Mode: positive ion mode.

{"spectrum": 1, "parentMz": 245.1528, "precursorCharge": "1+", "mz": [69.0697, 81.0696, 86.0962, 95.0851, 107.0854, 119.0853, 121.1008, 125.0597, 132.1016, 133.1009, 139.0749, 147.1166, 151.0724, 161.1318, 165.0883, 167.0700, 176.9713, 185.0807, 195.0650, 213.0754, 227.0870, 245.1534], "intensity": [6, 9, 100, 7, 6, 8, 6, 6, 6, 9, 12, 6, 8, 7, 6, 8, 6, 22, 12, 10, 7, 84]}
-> By mass alone: 161.1318 C12H17+, 133.1009 C10H13+, 119.0853 C9H11+, 86.0962 C5H12N+, 81.0696 C6H9+. Possible markers: 86.0962 (leucine or isoleucine immonium). tR 2.4 min.

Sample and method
Organism or sample type: Alternaria
MS platform: Q Exactive
Material: fungal culture extract
Method: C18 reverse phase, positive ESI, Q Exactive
Time: 3 weeks
Extract: ethyl acetate
Dataset: Chemical and Genetic Fungal Diversity
